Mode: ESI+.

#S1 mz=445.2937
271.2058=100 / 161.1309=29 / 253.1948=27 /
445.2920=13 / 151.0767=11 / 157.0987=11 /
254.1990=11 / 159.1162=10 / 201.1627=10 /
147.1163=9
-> Main product ions: 271.2058 C19H27O+, 253.1948 C19H25+. Likely formula C27H40O5 ([M+H]+, ion C27H41O5+). Likely class: Steroids and steroid derivatives. Retention 586 s.
Structure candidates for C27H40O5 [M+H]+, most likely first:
  CC12CCC3C(CC=C4CC(OC(=O)CCCCCCC(=O)O)CCC43C)C1CCC2=O 0.22
  CC1C2C(CC3C4CC=C5CC(O)CCC5(C)C4CCC32C)OC12CCC(C(=O)O)CO2 (in silico) 0.05
  not listed 0.73

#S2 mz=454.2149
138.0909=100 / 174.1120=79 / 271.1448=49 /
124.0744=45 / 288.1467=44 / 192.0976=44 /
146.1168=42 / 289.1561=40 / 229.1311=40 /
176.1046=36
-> Low-mass fragments fit 174.1120 C8H16NO3+, 138.0909 C8H12NO+. Retention 590 s.

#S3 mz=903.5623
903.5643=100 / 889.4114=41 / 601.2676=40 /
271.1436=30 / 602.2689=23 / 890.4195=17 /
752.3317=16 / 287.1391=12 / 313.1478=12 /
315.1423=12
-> Not annotated. Retention 593 s.

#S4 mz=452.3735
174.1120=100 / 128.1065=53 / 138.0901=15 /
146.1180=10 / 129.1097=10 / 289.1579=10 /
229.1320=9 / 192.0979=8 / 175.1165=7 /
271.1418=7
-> Tentative composition C27H50NO4+. Retention 599 s.

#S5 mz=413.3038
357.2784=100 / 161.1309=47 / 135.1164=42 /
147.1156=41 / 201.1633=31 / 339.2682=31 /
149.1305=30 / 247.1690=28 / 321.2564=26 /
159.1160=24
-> Tentative composition C27H41O3+. Likely class: Steroids and steroid derivatives. Retention 613 s.

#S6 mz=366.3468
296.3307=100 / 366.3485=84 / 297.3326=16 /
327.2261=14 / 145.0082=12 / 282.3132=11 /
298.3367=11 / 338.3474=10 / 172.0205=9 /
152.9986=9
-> Not annotated. Retention 654 s.

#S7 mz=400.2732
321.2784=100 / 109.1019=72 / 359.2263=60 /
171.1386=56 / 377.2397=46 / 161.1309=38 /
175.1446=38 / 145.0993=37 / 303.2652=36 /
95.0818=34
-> Not annotated. Retention 719 s.

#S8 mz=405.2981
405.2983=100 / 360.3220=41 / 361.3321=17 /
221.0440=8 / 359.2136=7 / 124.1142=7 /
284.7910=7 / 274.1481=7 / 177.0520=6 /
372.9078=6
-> Not annotated. Retention 756 s.

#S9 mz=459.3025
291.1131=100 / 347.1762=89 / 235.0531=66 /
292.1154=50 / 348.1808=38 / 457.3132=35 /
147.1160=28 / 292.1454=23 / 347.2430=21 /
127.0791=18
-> Main product ions: 347.1762 C20H28O3P+, 291.1131 C16H20O3P+, 147.1160 C11H15+. Tentative composition C28H44O3P+. Some main peaks are unassigned, so the spectrum may be mixed. Retention 811 s.

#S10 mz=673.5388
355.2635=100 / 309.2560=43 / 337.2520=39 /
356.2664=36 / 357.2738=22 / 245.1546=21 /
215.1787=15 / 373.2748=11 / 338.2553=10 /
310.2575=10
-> [M+H]+ of C42H72O6; probably CCCCCCCCC=CCCCCCCCC(=O)OC1CCC2(C)C(C1)CC(O)C1C2CC(O)C2(C)C(C(C)CCC(=O)O)CCC12 or a near isomer. Likely class: Steroids and steroid derivatives. This scan alone may not settle the call. Retention 830 s.

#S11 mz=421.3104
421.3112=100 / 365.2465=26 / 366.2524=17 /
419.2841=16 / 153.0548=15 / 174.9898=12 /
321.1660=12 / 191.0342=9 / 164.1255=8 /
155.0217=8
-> Precursor loses C4H8 to 365.2465. Low-mass fragments fit 153.0548 C8H9O3+. Retention 853 s.

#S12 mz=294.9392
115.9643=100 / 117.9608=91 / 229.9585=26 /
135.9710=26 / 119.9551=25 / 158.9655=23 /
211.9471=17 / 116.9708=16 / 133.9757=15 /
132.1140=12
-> Reads as inorganic or metal-containing ion. Retention 932 s.

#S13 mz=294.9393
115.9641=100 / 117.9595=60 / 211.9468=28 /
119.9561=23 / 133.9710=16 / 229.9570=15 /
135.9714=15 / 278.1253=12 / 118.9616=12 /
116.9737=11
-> Reads as inorganic or metal-containing ion. Retention 956 s.

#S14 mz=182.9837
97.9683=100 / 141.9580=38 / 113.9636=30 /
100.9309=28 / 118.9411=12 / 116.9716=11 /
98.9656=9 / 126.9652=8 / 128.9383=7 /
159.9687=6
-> Reads as inorganic or metal-containing ion. Retention 1003 s.

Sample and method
Organisms in the study include: Homo sapiens, Rattus norvegicus
MS platform: maXis
Preparation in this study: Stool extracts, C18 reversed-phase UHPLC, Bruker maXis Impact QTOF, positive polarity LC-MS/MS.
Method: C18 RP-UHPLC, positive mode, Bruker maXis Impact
Material: stool
Data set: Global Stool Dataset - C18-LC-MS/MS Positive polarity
